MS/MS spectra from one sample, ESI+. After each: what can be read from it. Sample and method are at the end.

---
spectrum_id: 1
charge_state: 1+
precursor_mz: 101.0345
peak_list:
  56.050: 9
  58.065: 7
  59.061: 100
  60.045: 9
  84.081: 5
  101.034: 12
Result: Likely formula C3H4N2O2 ([M+H]+, ion C3H5N2O2+). Much of the strong signal is not assigned to this ion. Retention time: 638 s.

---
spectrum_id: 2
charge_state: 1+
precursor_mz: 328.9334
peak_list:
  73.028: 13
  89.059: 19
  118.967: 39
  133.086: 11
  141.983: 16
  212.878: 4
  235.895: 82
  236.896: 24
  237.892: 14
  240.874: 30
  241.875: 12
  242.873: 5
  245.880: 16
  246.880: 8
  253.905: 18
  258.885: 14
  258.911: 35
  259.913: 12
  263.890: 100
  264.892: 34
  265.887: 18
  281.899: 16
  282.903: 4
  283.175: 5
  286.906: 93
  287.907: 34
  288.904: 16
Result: Likely inorganic or metal-containing ion. Estimated probability 0.80. Retention time: 639 s.

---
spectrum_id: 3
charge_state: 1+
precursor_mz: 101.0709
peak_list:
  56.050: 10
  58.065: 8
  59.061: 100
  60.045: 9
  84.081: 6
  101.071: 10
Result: Likely formula C4H8N2O ([M+H]+, ion C4H9N2O+). Estimated probability 0.81. Retention time: 640 s.
Peaks:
  56.050 C3H6N+
  58.065 C3H8N+
  59.061 C2H7N2+
  60.045 C2H6NO+
  101.071 C4H9N2O+ (precursor)

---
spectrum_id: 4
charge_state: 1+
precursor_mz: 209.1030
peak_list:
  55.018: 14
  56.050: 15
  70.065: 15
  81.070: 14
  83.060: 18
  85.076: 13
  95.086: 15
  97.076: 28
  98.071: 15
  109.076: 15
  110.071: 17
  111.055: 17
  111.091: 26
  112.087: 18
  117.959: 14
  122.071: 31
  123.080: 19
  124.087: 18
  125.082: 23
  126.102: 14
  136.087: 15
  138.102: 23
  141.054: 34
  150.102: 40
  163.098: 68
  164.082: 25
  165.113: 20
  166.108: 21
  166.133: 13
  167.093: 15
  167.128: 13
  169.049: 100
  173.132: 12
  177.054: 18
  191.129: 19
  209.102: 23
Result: Likely formula C9H12N4O2 ([M+H]+, ion C9H13N4O2+). This scan alone may not settle the call. Estimated probability 0.73. Retention time: 641 s.
Peaks:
  55.018 C3H3O+
  56.050 C3H6N+
  70.065 C4H8N+
  81.070 C6H9+
  83.060 C4H7N2+
  85.076 C4H9N2+
  95.086 C7H11+
  97.076 C5H9N2+
  98.071 C4H8N3+
  109.076 C6H9N2+
  110.071 C5H8N3+
  111.055 C5H7N2O+
  111.091 C6H11N2+
  112.087 C5H10N3+
  122.071 C6H8N3+
  124.087 C6H10N3+
  125.082 C5H9N4+
  126.102 C6H12N3+
  136.087 C7H10N3+
  138.102 C7H12N3+
  150.102 C8H12N3+
  163.098 C8H11N4+
  164.082 C8H10N3O+
  165.113 C8H13N4+
  167.093 C7H11N4O+
  209.102 C9H13N4O2+ (precursor)

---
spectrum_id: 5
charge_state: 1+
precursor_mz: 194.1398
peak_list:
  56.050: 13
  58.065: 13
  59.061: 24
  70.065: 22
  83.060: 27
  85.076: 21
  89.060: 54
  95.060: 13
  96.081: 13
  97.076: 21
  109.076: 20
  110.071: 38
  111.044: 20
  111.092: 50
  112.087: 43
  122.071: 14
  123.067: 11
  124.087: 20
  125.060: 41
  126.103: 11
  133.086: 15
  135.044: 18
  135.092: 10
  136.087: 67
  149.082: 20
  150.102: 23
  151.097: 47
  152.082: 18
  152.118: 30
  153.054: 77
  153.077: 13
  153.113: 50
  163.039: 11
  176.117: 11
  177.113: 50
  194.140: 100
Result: Tentative composition C9H16N5+. Estimated probability 0.88. Retention time: 642 s.
Peaks:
  56.050 C3H6N+
  58.065 C3H8N+
  59.061 C2H7N2+
  70.065 C4H8N+
  83.060 C4H7N2+
  85.076 C4H9N2+
  95.060 C5H7N2+
  96.081 C6H10N+
  97.076 C5H9N2+
  109.076 C6H9N2+
  110.071 C5H8N3+
  111.092 C6H11N2+
  112.087 C5H10N3+
  122.071 C6H8N3+
  123.067 C5H7N4+
  124.087 C6H10N3+
  126.103 C6H12N3+
  135.092 C8H11N2+
  136.087 C7H10N3+
  149.082 C7H9N4+
  150.102 C8H12N3+
  151.097 C7H11N4+
  152.118 C8H14N3+
  153.113 C7H13N4+
  194.140 C9H16N5+ (precursor)

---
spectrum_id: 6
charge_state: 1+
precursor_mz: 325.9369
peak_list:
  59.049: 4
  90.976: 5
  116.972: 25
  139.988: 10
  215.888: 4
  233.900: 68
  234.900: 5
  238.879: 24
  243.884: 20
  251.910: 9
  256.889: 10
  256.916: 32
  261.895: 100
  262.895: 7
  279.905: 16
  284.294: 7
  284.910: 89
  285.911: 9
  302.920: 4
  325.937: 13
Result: Likely inorganic or metal-containing ion. Estimated probability 0.80. Retention time: 643 s.

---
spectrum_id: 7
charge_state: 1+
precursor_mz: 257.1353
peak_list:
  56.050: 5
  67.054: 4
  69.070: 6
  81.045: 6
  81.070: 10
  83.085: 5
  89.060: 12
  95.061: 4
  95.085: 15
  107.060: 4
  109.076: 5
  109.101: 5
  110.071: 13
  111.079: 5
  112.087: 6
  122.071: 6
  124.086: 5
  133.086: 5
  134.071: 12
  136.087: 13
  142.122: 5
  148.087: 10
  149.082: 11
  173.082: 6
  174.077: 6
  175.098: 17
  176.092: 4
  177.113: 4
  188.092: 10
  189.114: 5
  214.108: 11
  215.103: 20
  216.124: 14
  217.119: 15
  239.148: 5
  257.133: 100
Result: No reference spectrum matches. Formula: undetermined. Fragments with one fitting formula: 149.082 C7H9N4+, 148.087 C8H10N3+, 136.087 C7H10N3+, 134.071 C7H8N3+, 133.086 C6H13O3+, 124.086 C6H10N3+, 122.071 C6H8N3+, 112.087 C5H10N3+, 110.071 C5H8N3+, 109.076 C6H9N2+, 107.060 C6H7N2+, 95.085 C7H11+, 89.060 C4H9O2+, 83.085 C6H11+, 81.070 C6H9+, 81.045 C4H5N2+, 69.070 C5H9+, 67.054 C5H7+, 56.050 C3H6N+. Often a marker: 133.086 (polyethylene glycol unit), 110.071 (histidine immonium), 89.060 (polyethylene glycol unit); isomers are possible. Retention time: 645 s.

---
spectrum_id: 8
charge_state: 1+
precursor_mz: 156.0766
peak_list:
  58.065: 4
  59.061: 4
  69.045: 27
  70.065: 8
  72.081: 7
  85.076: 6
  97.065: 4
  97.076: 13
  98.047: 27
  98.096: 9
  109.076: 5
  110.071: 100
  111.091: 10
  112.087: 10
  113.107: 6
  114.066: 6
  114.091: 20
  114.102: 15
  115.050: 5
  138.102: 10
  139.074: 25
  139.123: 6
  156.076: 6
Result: [M+H]+ of C6H9N3O2, probably histidine, NC(Cc1c[nH]cn1)C(=O)O. Estimated probability 0.76. Retention time: 645 s.
Peaks:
  58.065 C3H8N+
  59.061 C2H7N2+
  69.045 C3H5N2+
  70.065 C4H8N+
  72.081 C4H10N+
  85.076 C4H9N2+
  97.076 C5H9N2+
  110.071 C5H8N3+ histidine immonium
  112.087 C5H10N3+
  114.066 C4H8N3O+
  115.050 C4H7N2O2+
  139.074 C6H9N3O+•
  156.076 C6H10N3O2+ (precursor)
Structure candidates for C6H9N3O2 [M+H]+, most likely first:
  histidine, NC(Cc1c[nH]cn1)C(=O)O, p=76%
  something else, p=24%

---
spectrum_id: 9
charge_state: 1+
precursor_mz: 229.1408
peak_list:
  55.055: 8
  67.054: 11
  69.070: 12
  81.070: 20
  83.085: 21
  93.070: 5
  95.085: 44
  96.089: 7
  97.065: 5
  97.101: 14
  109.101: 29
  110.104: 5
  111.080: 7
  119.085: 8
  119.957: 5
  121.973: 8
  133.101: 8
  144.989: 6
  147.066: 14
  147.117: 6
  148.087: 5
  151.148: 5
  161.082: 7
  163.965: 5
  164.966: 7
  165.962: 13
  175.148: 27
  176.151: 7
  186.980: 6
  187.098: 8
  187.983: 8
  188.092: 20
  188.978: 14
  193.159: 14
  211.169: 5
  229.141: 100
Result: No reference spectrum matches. Formula: undetermined. Fragments with one fitting formula: 148.087 C8H10N3+. Retention time: 646 s.

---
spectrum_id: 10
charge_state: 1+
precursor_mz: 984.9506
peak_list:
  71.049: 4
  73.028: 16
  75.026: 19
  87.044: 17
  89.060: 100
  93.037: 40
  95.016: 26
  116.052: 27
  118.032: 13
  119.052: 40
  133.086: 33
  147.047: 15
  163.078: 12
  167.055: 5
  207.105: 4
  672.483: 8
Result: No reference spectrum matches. Formula: undetermined. Fragments with one fitting formula: 133.086 C6H13O3+, 89.060 C4H9O2+, 87.044 C4H7O2+, 73.028 C3H5O2+. Often a marker: 133.086 (polyethylene glycol unit), 89.060 (polyethylene glycol unit); isomers are possible. Retention time: 647 s.

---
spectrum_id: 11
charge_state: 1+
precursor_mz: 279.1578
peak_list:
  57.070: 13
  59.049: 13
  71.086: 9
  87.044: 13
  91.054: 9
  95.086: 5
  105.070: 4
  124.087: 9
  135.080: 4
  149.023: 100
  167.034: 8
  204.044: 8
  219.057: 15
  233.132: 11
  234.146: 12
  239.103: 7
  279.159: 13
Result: Likely formula C16H22O4 ([M+H]+, ion C16H23O4+). This scan alone may not settle the call. Estimated probability 0.79. Retention time: 648 s.
Peaks:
  57.070 C4H9+
  59.049 C3H7O+
  71.086 C5H11+
  87.044 C4H7O2+
  91.054 C7H7+
  95.086 C7H11+
  105.070 C8H9+
  135.080 C9H11O+
  149.023 C8H5O3+
  167.034 C8H7O4+
  279.159 C16H23O4+ (precursor)
Structure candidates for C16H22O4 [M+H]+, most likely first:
  Octyl hydrogen phthalate, CCCCCCCCOC(=O)c1ccccc1C(=O)O, p=20%
  Diisobutyl phthalate, CC(C)COC(=O)c1ccccc1C(=O)OCC(C)C, p=7%
  MEHP, CCCCC(CC)COC(=O)c1ccccc1C(=O)O, p=6%
  Dibutyl phthalate, CCCCOC(=O)c1ccccc1C(=O)OCCCC, p=5%
  something else, p=62%

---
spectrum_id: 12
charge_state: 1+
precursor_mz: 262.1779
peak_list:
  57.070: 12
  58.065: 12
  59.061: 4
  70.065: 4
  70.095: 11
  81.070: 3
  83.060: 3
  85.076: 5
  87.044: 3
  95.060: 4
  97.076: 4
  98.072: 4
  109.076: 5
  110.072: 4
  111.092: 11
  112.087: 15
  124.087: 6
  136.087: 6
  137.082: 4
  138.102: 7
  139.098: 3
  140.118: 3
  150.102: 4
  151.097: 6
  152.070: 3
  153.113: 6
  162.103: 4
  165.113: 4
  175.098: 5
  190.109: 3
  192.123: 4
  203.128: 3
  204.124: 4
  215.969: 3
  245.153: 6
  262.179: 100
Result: Tentative composition C14H25NNaO2+. Another ion of the same compound would help confirm this. Retention time: 649 s.

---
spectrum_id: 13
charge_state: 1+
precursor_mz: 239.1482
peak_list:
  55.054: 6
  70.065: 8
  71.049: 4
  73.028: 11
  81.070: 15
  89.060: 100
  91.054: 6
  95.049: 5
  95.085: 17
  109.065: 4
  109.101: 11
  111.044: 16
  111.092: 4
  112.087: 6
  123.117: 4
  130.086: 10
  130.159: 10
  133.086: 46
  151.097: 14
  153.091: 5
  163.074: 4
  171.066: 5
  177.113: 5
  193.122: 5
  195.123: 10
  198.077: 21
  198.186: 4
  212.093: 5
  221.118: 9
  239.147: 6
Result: Tentative composition C10H23O6+. This scan alone may not settle the call. Estimated probability 0.77. Retention time: 650 s.
Peaks:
  55.054 C4H7+
  71.049 C4H7O+
  73.028 C3H5O2+
  81.070 C6H9+
  89.060 C4H9O2+
  91.054 C7H7+
  95.049 C6H7O+
  95.085 C7H11+
  109.065 C7H9O+
  109.101 C8H13+
  111.044 C6H7O2+
  123.117 C9H15+
  133.086 C6H13O3+
  151.097 C6H15O4+
  153.091 C9H13O2+
  195.123 C8H19O5+
  239.147 C10H23O6+ (precursor)
Structure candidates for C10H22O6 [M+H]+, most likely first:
  pentaethylene glycol, OCCOCCOCCOCCOCCO, p=31%
  something else, p=69%

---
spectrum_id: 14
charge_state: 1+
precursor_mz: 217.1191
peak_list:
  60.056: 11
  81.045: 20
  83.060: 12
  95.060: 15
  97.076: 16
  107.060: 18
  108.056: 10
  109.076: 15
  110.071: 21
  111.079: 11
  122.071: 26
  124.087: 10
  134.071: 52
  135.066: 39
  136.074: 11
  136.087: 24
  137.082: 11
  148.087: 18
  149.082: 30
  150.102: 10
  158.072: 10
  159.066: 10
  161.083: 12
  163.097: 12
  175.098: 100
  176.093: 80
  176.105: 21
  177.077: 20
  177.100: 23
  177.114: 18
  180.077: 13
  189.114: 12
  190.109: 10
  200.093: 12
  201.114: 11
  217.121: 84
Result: Tentative composition C10H13N6+. This scan alone may not settle the call. Estimated probability 0.78. Retention time: 653 s.
Peaks:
  81.045 C4H5N2+
  83.060 C4H7N2+
  95.060 C5H7N2+
  97.076 C5H9N2+
  107.060 C6H7N2+
  108.056 C5H6N3+
  109.076 C6H9N2+
  110.071 C5H8N3+
  122.071 C6H8N3+
  124.087 C6H10N3+
  134.071 C7H8N3+
  135.066 C6H7N4+
  136.087 C7H10N3+
  137.082 C6H9N4+
  148.087 C8H10N3+
  149.082 C7H9N4+
  150.102 C8H12N3+
  158.072 C9H8N3+
  159.066 C8H7N4+
  161.083 C8H9N4+
  163.097 C8H11N4+
  175.098 C9H11N4+
  176.093 C8H10N5+
  176.105 C9H12N4+•
  177.100 C8H11N5+•
  190.109 C9H12N5+
  200.093 C10H10N5+
  217.121 C10H13N6+ (precursor)

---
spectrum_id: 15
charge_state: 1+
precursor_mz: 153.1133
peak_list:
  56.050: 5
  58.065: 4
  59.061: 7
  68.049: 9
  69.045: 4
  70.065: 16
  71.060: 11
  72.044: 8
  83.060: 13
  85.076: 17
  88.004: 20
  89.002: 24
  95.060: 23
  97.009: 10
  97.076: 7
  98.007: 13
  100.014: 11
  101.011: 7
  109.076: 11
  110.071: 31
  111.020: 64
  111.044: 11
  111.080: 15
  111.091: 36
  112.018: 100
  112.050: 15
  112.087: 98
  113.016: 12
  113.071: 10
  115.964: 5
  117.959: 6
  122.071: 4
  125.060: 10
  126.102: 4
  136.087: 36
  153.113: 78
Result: The ion is C7H13N4+. Estimated probability 0.97. Retention time: 654 s.
Peaks:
  56.050 C3H6N+
  58.065 C3H8N+
  59.061 C2H7N2+
  68.049 C4H6N+
  69.045 C3H5N2+
  70.065 C4H8N+
  71.060 C3H7N2+
  83.060 C4H7N2+
  85.076 C4H9N2+
  95.060 C5H7N2+
  97.076 C5H9N2+
  109.076 C6H9N2+
  110.071 C5H8N3+
  111.091 C6H11N2+
  112.087 C5H10N3+
  122.071 C6H8N3+
  126.102 C6H12N3+
  136.087 C7H10N3+
  153.113 C7H13N4+ (precursor)

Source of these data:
MS platform: Q Exactive
Sample metadata: run type: blank; method: C18 positive ESI Q Exactive Plus
Project: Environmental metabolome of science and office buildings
